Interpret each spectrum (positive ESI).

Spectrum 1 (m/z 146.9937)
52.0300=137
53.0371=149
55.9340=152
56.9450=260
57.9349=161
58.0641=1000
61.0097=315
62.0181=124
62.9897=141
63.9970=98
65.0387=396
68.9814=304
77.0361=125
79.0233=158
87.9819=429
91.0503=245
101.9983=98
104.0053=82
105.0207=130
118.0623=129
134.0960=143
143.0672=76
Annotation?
Likely inorganic or metal-containing ion. This scan alone may not settle the call. Confidence 0.78. Retention time: 0.6 min.

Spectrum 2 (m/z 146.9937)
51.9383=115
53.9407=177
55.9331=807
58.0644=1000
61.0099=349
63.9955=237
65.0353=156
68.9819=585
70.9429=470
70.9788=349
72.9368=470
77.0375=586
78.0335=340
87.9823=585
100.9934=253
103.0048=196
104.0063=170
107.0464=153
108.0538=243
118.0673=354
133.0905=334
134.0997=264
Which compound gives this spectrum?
Likely inorganic or metal-containing ion. This scan alone may not settle the call. Confidence 0.78. Retention time: 0.6 min.

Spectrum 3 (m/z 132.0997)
51.9382=52
52.0183=42 <C3H2N+>
55.9322=252
56.9412=121
56.9643=112
58.0649=1000 <C3H8N+>
59.0730=40
63.0246=37
65.0409=27
72.9364=173
74.9406=26
77.0374=55
83.9394=31
89.0395=61
Which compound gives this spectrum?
Likely formula C6H13NO2 ([M+H]+, ion C6H14NO2+). Confidence 0.87. Retention time: 0.6 min.

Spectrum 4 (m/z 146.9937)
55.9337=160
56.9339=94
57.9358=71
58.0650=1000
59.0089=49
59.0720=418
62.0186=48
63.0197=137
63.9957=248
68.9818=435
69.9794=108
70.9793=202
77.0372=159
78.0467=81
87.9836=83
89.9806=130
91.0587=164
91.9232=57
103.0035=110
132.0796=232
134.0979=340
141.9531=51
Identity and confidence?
Likely inorganic or metal-containing ion. This scan alone may not settle the call. Confidence 0.78. Retention time: 0.7 min.

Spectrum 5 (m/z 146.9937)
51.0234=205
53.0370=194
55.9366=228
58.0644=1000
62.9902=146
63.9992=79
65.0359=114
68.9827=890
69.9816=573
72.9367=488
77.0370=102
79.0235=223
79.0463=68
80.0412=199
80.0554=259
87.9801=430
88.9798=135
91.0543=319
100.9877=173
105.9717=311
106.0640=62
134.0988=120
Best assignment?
Likely inorganic or metal-containing ion. This scan alone may not settle the call. Confidence 0.78. Retention time: 0.7 min.

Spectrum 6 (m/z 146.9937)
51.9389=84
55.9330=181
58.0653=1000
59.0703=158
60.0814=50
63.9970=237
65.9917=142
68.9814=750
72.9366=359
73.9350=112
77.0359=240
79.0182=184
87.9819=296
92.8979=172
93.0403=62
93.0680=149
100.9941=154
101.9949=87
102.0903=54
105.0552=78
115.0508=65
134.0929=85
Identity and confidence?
Likely inorganic or metal-containing ion. Confidence 0.80. Retention time: 0.7 min.

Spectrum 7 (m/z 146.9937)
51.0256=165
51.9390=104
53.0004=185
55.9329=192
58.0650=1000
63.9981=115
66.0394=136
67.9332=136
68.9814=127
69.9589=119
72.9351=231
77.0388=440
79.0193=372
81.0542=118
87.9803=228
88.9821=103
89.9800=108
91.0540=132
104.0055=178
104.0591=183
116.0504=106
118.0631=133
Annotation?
Likely inorganic or metal-containing ion. This scan alone may not settle the call. Confidence 0.78. Retention time: 0.7 min.

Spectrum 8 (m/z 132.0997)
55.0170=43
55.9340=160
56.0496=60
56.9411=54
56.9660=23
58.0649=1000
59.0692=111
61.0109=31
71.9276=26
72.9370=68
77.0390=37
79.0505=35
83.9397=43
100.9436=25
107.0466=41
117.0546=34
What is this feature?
Low-mass fragments fit 58.0649 C3H8N+, 56.0496 C3H6N+. No formula scored well. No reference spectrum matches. Retention time: 0.7 min.

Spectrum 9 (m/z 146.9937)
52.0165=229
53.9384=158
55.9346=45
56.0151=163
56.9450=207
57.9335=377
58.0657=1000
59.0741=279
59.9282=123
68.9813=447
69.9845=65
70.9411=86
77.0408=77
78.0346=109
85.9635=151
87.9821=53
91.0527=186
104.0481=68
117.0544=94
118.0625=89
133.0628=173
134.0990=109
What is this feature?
Likely inorganic or metal-containing ion. This scan alone may not settle the call. Confidence 0.78. Retention time: 0.7 min.

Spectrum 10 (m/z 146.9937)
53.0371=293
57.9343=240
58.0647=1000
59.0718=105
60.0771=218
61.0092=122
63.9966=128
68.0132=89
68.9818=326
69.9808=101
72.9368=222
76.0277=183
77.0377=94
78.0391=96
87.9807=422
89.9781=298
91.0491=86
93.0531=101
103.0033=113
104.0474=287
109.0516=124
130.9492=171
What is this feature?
Likely inorganic or metal-containing ion. This scan alone may not settle the call. Confidence 0.78. Retention time: 0.7 min.

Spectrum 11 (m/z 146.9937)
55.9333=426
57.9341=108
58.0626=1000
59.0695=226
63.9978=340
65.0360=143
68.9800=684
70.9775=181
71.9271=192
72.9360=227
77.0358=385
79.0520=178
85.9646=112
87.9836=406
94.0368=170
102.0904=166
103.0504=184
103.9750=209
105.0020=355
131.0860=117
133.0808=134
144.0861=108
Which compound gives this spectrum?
Likely inorganic or metal-containing ion. This scan alone may not settle the call. Confidence 0.78. Retention time: 0.7 min.

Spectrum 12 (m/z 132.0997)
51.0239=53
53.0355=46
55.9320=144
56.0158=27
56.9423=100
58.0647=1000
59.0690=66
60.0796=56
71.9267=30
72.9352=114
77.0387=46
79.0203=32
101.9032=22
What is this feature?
Low-mass fragments fit 60.0796 C3H10N+, 58.0647 C3H8N+. No formula scored well. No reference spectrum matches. Retention time: 0.7 min.

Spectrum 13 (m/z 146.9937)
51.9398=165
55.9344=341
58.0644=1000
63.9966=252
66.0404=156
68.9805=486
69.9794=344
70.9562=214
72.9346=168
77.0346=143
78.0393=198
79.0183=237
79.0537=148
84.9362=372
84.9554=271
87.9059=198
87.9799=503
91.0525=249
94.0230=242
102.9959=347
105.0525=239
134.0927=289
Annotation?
Likely inorganic or metal-containing ion. This scan alone may not settle the call. Confidence 0.78. Retention time: 0.7 min.

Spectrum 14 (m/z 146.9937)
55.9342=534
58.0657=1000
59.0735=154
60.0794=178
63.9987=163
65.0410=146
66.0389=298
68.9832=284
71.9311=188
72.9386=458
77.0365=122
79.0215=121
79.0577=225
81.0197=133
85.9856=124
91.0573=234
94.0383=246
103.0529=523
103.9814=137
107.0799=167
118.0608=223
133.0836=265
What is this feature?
Likely inorganic or metal-containing ion. This scan alone may not settle the call. Confidence 0.77. Retention time: 0.7 min.

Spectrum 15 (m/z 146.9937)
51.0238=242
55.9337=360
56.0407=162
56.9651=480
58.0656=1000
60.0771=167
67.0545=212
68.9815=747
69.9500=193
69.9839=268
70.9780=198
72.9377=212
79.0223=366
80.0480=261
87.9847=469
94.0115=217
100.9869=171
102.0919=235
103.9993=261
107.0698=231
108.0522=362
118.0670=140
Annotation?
Likely inorganic or metal-containing ion. This scan alone may not settle the call. Confidence 0.76. Retention time: 0.7 min.

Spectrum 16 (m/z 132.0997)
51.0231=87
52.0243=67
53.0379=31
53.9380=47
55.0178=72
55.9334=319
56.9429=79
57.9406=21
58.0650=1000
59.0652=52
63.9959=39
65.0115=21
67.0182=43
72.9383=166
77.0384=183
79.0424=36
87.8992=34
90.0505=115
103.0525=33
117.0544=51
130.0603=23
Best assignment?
Low-mass fragments fit 58.0650 C3H8N+. No formula scored well. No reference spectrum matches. Retention time: 0.8 min.

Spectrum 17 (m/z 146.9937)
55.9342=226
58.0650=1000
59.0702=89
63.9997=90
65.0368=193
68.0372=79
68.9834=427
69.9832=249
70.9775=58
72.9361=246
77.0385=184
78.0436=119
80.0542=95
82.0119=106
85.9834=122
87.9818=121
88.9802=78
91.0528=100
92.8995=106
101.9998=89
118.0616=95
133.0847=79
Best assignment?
Likely inorganic or metal-containing ion. This scan alone may not settle the call. Confidence 0.77. Retention time: 0.8 min.

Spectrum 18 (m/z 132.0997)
53.0384=30
53.9361=21
55.0533=29
55.9345=175
56.9428=87
56.9637=51
58.0658=1000 <C3H8N+>
58.9299=34
59.0600=31
59.0730=131
62.9871=42
65.0381=108 <C5H5+>
72.9357=145
77.0375=55
79.0193=24
79.0523=30
90.0477=34
90.8759=31
91.0506=54
116.0554=34
What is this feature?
Likely formula C6H13NO2 ([M+H]+, ion C6H14NO2+). Confidence 0.85. Retention time: 0.8 min.

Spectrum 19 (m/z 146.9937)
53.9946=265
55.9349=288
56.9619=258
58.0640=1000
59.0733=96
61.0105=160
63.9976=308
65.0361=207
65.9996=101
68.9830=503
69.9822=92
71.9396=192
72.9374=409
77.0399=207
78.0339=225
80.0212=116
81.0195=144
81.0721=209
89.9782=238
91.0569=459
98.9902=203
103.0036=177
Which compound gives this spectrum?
Likely inorganic or metal-containing ion. This scan alone may not settle the call. Confidence 0.77. Retention time: 0.8 min.

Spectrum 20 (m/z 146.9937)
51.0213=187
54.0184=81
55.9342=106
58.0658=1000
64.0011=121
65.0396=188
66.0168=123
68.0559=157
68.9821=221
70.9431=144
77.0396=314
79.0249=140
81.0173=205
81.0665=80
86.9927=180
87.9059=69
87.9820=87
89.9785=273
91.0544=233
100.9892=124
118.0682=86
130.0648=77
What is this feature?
Likely inorganic or metal-containing ion. This scan alone may not settle the call. Confidence 0.76. Retention time: 0.8 min.

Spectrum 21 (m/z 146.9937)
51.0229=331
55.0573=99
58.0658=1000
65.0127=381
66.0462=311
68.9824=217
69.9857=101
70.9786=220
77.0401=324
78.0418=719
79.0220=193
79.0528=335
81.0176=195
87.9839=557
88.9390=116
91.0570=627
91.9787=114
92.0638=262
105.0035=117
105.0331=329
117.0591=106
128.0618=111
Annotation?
Likely inorganic or metal-containing ion. This scan alone may not settle the call. Confidence 0.75. Retention time: 0.8 min.

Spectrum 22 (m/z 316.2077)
55.0181=333 <C3H3O+>
57.0703=210 <C4H9+>
58.0646=293 <C3H8N+>
81.0685=156 <C6H9+>
84.0813=209 <C5H10N+>
85.0643=501 <C5H9O+>
87.0446=238 <C4H7O2+>
94.0642=347 <C6H8N+>
99.0436=1000 <C5H7O2+>
101.9591=166
102.0924=238 <C5H12NO+>
112.0732=213
115.0393=165 <C5H7O3+>
119.0180=193
119.0398=132
136.0762=152 <C8H10NO+>
157.0069=185
159.0662=315 <C7H11O4+>
160.0619=162
200.9318=184
203.0467=171
272.1342=159
Annotation?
Likely formula C16H29NO5 ([M+H]+, ion C16H30NO5+). This scan alone may not settle the call. Confidence 0.86. Retention time: 0.8 min.
Candidates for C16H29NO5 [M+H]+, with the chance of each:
  39% COC(=O)CCC(=O)OCCN1C(C)(C)CC(O)CC1(C)C
  12% C=C(CC(=O)OC)OOCCN1C(C)(C)CC(O)CC1(C)C
  5% COC(=O)CCC(=O)OCCN1C(C)(C)CCC(O)C1(C)C
  44% not listed

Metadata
Organism listed for the study: Marine sponges, algae and tunicates
Study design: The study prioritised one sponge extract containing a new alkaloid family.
Extract: n-BuOH partition of EtOH extract
Method: UPLC-QTOF MS/MS, Agilent 6545
Material: marine sponge n-BuOH extract
Data set: Marine Specimens Lab
